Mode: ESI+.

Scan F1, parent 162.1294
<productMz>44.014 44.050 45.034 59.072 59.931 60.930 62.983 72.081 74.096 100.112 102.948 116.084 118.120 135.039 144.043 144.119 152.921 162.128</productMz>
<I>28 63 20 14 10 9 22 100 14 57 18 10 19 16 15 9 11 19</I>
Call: Small ions: 100.112 C6H14N+, 74.096 C4H12N+, 72.081 C4H10N+.

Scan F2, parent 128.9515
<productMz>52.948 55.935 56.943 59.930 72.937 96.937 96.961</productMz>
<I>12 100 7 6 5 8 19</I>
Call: Reads as inorganic or metal-containing ion. (p = 0.80).

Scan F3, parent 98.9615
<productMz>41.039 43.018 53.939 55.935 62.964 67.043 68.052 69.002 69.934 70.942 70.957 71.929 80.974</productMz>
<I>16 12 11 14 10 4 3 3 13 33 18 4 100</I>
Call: Reads as inorganic or metal-containing ion. (p = 0.80).

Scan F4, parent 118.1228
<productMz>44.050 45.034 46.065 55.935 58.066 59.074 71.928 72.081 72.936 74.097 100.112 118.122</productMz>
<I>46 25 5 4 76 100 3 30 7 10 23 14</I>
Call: [M+H]+ of C6H15NO, probably N,N-Diethylethanolamine, CCN(CC)CCO. Likely class: Organonitrogen compounds. (p = 0.80).
Fragment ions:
118.122 = C6H16NO+ precursor
100.112 = C6H14N+ (loss of H2O)
74.097 = C4H12N+ (loss of C2H4O)
72.081 = C4H10N+ (loss of C2H6O)
58.066 = C3H8N+ (loss of C3H8O)
46.065 = C2H8N+ (loss of C4H8O)
45.034 = C2H5O+ (loss of C4H11N)
44.050 = C2H6N+ (loss of C4H10O)
Chance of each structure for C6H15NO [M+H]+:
N,N-Diethylethanolamine, CCN(CC)CCO: 0.80
something else: 0.20

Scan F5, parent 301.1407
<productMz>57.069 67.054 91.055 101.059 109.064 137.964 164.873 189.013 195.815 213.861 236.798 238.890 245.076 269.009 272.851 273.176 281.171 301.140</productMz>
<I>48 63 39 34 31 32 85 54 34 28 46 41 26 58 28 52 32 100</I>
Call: Ion formula probably C16H22NaO4+. Much of the strong signal is not assigned to this ion.

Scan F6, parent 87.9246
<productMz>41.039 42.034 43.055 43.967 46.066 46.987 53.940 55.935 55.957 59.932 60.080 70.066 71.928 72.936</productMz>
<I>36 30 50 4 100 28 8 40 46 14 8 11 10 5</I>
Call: Not annotated.

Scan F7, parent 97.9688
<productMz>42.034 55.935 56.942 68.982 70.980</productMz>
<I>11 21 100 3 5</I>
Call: Reads as inorganic or metal-containing ion. (p = 0.80).

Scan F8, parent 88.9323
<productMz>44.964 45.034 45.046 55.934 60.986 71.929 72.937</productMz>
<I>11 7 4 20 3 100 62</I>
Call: Reads as inorganic or metal-containing ion. (p = 0.80).

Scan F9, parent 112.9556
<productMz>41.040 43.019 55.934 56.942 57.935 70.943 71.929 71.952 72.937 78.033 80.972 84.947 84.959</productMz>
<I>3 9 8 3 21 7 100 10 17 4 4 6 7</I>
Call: Reads as inorganic or metal-containing ion. (p = 0.80).

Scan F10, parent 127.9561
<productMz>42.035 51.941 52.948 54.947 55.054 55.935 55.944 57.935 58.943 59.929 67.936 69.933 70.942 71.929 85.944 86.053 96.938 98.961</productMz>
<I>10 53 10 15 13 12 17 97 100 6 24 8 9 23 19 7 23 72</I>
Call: Reads as inorganic or metal-containing ion. (p = 0.80).

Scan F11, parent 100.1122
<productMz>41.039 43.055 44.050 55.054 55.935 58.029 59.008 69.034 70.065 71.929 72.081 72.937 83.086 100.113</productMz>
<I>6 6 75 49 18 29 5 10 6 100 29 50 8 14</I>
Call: Likely formula C6H13N ([M+H]+, ion C6H14N+).

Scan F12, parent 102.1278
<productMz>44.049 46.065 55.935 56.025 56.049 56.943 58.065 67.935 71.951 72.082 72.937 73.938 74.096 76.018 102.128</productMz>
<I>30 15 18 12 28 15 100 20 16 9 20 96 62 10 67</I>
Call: Ion formula probably C6H16N+. This spectrum alone may not be enough to confirm it.

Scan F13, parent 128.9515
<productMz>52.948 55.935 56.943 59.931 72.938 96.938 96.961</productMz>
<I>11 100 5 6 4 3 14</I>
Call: Reads as inorganic or metal-containing ion. (p = 0.80).

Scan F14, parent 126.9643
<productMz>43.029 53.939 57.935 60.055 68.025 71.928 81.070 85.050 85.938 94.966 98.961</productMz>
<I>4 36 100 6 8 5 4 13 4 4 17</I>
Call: Reads as inorganic or metal-containing ion. (p = 0.80).

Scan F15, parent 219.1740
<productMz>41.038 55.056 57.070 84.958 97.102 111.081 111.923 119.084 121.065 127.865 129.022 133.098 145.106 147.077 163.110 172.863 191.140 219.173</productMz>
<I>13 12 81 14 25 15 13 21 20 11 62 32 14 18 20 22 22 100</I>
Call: Likely formula C15H22O ([M+H]+, ion C15H23O+).

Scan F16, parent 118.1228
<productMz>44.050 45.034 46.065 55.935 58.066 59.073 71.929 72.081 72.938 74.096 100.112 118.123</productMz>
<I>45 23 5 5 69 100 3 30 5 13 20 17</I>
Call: [M+H]+ of C6H15NO, probably N,N-Diethylethanolamine, CCN(CC)CCO. Likely class: Organonitrogen compounds. (p = 0.80).
Fragment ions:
118.123 = C6H16NO+ precursor
100.112 = C6H14N+ (loss of H2O)
74.096 = C4H12N+ (loss of C2H4O)
72.081 = C4H10N+ (loss of C2H6O)
58.066 = C3H8N+ (loss of C3H8O)
46.065 = C2H8N+ (loss of C4H8O)
45.034 = C2H5O+ (loss of C4H11N)
44.050 = C2H6N+ (loss of C4H10O)
Chance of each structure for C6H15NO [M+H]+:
N,N-Diethylethanolamine, CCN(CC)CCO: 0.80
something else: 0.20

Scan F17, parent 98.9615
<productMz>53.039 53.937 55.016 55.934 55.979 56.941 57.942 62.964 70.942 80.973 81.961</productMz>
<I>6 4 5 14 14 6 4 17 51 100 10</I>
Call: Reads as inorganic or metal-containing ion. (p = 0.80).

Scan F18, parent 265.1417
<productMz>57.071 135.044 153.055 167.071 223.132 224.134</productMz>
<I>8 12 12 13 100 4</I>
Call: Likely formula C15H20O4 ([M+H]+, ion C15H21O4+). (p = 0.71).
Fragment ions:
223.132 = C13H19O3+ (loss of C2H2O)
167.071 = C9H11O3+ (loss of C6H10O)
153.055 = C8H9O3+ (loss of C7H12O)
135.044 = C8H7O2+ (loss of C7H14O2)

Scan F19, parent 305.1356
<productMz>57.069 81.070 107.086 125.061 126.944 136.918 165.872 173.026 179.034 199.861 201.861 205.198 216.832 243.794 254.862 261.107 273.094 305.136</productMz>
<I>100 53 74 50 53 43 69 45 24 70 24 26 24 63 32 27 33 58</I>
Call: Ion formula probably C15H22NaO5+. Much of the strong signal is not assigned to this ion.

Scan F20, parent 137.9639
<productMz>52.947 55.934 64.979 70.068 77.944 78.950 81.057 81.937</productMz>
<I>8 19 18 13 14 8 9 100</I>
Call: Reads as inorganic or metal-containing ion. (p = 0.80).

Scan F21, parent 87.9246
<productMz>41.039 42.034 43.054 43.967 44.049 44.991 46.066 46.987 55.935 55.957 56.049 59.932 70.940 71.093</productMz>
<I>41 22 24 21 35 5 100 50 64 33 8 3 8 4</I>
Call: Not annotated.

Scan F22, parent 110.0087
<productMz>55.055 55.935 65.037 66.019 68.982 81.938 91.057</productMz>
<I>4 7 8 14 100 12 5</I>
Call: Reads as inorganic or metal-containing ion. (p = 0.80).

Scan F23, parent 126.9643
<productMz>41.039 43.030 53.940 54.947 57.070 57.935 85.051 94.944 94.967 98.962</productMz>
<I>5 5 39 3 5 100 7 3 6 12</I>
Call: Reads as inorganic or metal-containing ion. (p = 0.80).

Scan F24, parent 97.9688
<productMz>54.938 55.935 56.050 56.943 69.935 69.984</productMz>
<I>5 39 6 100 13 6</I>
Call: Reads as inorganic or metal-containing ion. (p = 0.80).

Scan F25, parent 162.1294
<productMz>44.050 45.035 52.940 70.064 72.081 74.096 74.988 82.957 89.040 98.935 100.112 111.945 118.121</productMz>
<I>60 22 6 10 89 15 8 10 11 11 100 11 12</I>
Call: Small ions: 100.112 C6H14N+, 74.096 C4H12N+, 72.081 C4H10N+, 44.050 C2H6N+.

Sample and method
Sample origin: Homo sapiens
Instrument: 6545 Q-TOF LC/MS
Data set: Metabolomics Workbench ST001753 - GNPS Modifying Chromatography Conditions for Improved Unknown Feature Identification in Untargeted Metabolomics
